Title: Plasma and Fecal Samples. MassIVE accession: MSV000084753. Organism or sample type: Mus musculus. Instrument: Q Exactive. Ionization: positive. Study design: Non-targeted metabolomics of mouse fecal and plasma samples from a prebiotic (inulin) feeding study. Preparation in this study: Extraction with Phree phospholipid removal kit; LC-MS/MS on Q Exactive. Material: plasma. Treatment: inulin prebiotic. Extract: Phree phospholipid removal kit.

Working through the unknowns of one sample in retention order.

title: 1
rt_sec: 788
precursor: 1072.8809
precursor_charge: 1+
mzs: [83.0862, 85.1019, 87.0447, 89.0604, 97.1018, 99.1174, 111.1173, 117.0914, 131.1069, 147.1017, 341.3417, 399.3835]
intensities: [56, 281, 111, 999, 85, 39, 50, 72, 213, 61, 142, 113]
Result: Fragments with one fitting formula: 147.1017 C7H15O3+, 131.1069 C7H15O2+, 117.0914 C6H13O2+, 111.1173 C8H15+, 97.1018 C7H13+, 89.0604 C4H9O2+, 87.0447 C4H7O2+, 85.1019 C6H13+, 83.0862 C6H11+.

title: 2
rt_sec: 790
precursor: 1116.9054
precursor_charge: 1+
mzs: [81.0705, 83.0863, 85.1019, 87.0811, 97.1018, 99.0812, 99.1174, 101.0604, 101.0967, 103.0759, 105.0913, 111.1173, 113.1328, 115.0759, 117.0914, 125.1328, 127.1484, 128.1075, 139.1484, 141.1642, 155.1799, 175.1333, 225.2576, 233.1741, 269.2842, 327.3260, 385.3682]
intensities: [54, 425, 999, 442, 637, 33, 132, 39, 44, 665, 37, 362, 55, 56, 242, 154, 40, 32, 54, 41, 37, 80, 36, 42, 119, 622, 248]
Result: Fragments with one fitting formula: 139.1484 C10H19+, 125.1328 C9H17+, 117.0914 C6H13O2+, 115.0759 C6H11O2+, 113.1328 C8H17+, 111.1173 C8H15+, 103.0759 C5H11O2+, 99.1174 C7H15+, 97.1018 C7H13+, 87.0811 C5H11O+, 85.1019 C6H13+, 83.0863 C6H11+, 81.0705 C6H9+.

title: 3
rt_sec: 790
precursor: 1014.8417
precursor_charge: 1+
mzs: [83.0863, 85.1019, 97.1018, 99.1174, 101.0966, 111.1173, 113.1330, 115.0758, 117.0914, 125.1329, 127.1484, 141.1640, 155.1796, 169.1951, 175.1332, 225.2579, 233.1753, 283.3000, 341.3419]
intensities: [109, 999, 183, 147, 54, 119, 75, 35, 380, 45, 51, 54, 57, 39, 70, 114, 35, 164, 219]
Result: Likely formula C55H112O14 ([M+NH4]+, ion C55H116NO14+).
Assigned peaks: 341.3419 C22H45O2+; 283.3000 C19H39O+; 225.2579 C16H33+; 175.1332 C9H19O3+; 155.1796 C11H23+; 141.1640 C10H21+; 127.1484 C9H19+; 125.1329 C9H17+; 117.0914 C6H13O2+; 113.1330 C8H17+; 111.1173 C8H15+; 101.0966 C6H13O+; 99.1174 C7H15+; 97.1018 C7H13+; 85.1019 C6H13+; 83.0863 C6H11+
Possible structures for C55H112O14 [M+NH4]+ (probability): CCCCCCCCCCCCCCCCOCC(C)OCC(C)OCC(C)OCC(C)OCC(C)OCC(C)OCC(C)OCC(C)OCC(C)OCC(C)OCC(C)OCC(C)OCC(C)O (in silico) (18%); not listed (82%)
